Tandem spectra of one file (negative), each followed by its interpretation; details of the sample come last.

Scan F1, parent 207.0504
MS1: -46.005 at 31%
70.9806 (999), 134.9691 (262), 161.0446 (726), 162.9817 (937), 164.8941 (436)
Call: Reads as inorganic or metal-containing ion. This scan alone may not settle the call. Confidence 0.78. Observed at 14.0 min. Energy setting: 21.5.

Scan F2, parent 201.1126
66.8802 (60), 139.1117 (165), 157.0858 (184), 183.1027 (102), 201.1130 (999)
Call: Ion formula probably C10H17O4-. This scan alone may not settle the call. The spectrum may be mixed. Observed at 14.0 min. Energy setting: 21.5.

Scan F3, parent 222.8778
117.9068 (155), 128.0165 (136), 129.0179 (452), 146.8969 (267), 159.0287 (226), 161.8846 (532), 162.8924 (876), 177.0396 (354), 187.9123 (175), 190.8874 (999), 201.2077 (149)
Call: Reads as inorganic or metal-containing ion. Confidence 0.80. Observed at 14.0 min. Energy setting: 21.5.

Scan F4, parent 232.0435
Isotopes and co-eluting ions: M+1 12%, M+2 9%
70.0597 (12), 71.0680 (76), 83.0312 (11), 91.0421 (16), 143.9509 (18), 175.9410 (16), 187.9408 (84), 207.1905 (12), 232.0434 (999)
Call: Reads as inorganic or metal-containing ion. Confidence 0.80. Observed at 14.0 min. Energy setting: 21.5.

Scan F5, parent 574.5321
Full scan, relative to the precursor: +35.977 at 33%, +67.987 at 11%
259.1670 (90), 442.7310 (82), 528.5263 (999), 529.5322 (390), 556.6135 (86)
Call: Reads as inorganic or metal-containing ion. Confidence 0.65. Observed at 14.1 min. Energy setting: 21.5.

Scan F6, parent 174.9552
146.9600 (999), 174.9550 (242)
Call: Reads as inorganic or metal-containing ion. This scan alone may not settle the call. Confidence 0.78. Observed at 14.0 min. Energy setting: 21.5.

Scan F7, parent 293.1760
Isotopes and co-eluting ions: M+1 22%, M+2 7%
68.9393 (999), 71.0124 (62), 220.1460 (92), 221.1541 (614, C14H21O2- loss of C3H4O2), 236.1050 (972, C13H16O4-•), 293.1765 (444, C17H25O4- precursor)
Call: Likely formula C17H26O4 ([M-H]-, ion C17H25O4-). Confidence 0.94. Observed at 14.1 min. Energy setting: 21.5.
Ranked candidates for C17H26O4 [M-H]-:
CC(C)(C)C1=CC(O)(CCC(=O)O)C=C(C(C)(C)C)C1=O 0.35
CCOC(=O)C1=CC(O)(C(C)(C)C)C(=O)C(C(C)(C)C)=C1 0.04
(3,5-ditert-butyl-4-hydroxyphenyl) 3-hydroxypropanoate, CC(C)(C)c1cc(OC(=O)CCO)cc(C(C)(C)C)c1O 0.04
none of these 0.57

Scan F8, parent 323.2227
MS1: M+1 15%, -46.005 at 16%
90.0921 (41), 305.2123 (999, C19H29O3- loss of H2O), 323.2222 (379, C19H31O4- precursor)
Call: Ion formula probably C19H31O4-. Confidence 0.83. Observed at 14.0 min. Energy setting: 21.5.

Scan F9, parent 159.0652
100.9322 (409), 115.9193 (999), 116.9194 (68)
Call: Reads as inorganic or metal-containing ion. Confidence 0.80. The spectrum may be mixed. Observed at 14.0 min. Energy setting: 21.5.

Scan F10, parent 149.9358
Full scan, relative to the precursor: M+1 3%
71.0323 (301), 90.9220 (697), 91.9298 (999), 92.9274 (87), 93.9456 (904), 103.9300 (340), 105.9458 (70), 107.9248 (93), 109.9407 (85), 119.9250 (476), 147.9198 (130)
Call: Reads as inorganic or metal-containing ion. Confidence 0.80. Observed at 14.0 min. Energy setting: 21.5.

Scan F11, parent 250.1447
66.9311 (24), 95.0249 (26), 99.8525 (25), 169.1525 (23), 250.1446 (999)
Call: Reads as inorganic or metal-containing ion. This scan alone may not settle the call. Confidence 0.78. Observed at 14.0 min. Energy setting: 21.5.

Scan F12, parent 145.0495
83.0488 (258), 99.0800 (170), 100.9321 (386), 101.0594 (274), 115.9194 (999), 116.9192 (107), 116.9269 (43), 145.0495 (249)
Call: Reads as inorganic or metal-containing ion. This scan alone may not settle the call. Confidence 0.78. The spectrum may be mixed. Observed at 14.0 min. Energy setting: 21.5.

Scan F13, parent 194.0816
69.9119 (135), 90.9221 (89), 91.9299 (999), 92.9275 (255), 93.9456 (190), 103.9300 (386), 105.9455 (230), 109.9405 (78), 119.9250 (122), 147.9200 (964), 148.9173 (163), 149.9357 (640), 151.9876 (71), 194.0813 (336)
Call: Reads as inorganic or metal-containing ion. Confidence 0.80. The spectrum may be mixed. Observed at 14.0 min. Energy setting: 21.5.

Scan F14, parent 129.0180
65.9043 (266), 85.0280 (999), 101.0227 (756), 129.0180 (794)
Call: Reads as inorganic or metal-containing ion. This scan alone may not settle the call. Confidence 0.78. Observed at 14.0 min. Energy setting: 21.5.

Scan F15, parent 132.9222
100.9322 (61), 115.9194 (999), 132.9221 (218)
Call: Reads as inorganic or metal-containing ion. This scan alone may not settle the call. Confidence 0.75. Observed at 14.0 min. Energy setting: 21.5.

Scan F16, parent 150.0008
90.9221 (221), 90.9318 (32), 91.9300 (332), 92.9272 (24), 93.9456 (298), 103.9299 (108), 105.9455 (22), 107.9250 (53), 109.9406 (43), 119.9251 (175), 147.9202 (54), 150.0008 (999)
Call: Reads as inorganic or metal-containing ion. Confidence 0.80. The spectrum may be mixed. Observed at 14.0 min. Energy setting: 21.5.

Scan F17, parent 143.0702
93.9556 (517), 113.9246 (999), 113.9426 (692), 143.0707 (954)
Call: Reads as inorganic or metal-containing ion. This scan alone may not settle the call. Confidence 0.78. The spectrum may be mixed. Observed at 14.0 min. Energy setting: 21.5.

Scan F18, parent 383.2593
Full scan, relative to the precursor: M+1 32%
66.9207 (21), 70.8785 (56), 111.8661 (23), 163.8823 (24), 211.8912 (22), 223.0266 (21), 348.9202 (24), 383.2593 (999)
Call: Composition C25H35O3-; not identified further. This scan alone may not settle the call. Observed at 14.1 min. Energy setting: 21.5.

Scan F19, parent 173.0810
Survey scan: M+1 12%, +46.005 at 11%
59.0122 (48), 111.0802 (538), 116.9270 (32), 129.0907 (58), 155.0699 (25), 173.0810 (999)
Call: Reads as inorganic or metal-containing ion. This scan alone may not settle the call. Confidence 0.78. Observed at 14.1 min. Energy setting: 21.5.

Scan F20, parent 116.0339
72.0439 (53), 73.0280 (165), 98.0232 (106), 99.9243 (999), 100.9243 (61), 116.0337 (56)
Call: No confident match or formula. The spectrum may be mixed. Observed at 14.1 min. Energy setting: 21.5.

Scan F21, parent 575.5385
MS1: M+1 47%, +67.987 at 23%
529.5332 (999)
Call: Reads as inorganic or metal-containing ion. Confidence 0.65. Observed at 14.0 min. Energy setting: 21.5.

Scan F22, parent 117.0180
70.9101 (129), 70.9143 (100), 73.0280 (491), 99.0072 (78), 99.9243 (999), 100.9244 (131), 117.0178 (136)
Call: Reads as inorganic or metal-containing ion. Confidence 0.80. The spectrum may be mixed. Observed at 14.0 min. Energy setting: 21.5.

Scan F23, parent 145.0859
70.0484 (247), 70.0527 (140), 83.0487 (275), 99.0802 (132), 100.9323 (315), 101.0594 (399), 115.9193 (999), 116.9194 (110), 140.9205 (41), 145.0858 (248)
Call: Unassigned. The spectrum may be mixed. Observed at 14.0 min. Energy setting: 21.5.

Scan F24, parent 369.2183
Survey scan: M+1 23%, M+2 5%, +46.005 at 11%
68.9117 (115), 167.1729 (132), 233.1646 (400), 268.7056 (123), 295.1819 (999, C19H23N2O- loss of C3H6O2), 336.1052 (130)
Call: Ion formula probably C22H29N2O3-. This scan alone may not settle the call. Confidence 0.82. Observed at 14.0 min. Energy setting: 21.5.

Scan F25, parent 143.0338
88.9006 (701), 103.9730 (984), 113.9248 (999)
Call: Reads as inorganic or metal-containing ion. This scan alone may not settle the call. Confidence 0.78. The spectrum may be mixed. Observed at 14.0 min. Energy setting: 21.5.

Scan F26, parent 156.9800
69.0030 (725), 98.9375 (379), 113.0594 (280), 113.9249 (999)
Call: Reads as inorganic or metal-containing ion. Confidence 0.80. The spectrum may be mixed. Observed at 14.0 min. Energy setting: 21.5.

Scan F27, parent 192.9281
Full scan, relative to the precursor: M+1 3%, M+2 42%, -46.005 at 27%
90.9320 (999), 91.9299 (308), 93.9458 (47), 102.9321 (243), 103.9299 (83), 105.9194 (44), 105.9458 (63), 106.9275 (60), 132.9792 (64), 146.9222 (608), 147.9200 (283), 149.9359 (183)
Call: Reads as inorganic or metal-containing ion. Confidence 0.80. Observed at 14.0 min. Energy setting: 21.5.

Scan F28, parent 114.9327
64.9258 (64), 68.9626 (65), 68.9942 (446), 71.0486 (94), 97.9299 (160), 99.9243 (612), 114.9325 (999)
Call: Reads as inorganic or metal-containing ion. This scan alone may not settle the call. Confidence 0.78. The spectrum may be mixed. Observed at 14.1 min. Energy setting: 21.5.

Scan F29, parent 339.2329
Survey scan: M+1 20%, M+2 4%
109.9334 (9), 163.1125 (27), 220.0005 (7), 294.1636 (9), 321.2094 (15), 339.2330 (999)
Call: Ion formula probably C23H31O2-. Observed at 14.0 min. Energy setting: 21.5.

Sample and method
Sample origin: Solanum lycopersicum
Instrument: Thermo Q Exactive Plus Orbitrap
Preparation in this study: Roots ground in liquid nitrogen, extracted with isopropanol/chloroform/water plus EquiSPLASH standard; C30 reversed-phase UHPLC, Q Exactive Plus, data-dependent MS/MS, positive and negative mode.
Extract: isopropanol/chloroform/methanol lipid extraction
Method: C30 reversed phase, negative mode
Strain: Moneymaker
Material: roots
Treatment: control (no waterlogging)
Title: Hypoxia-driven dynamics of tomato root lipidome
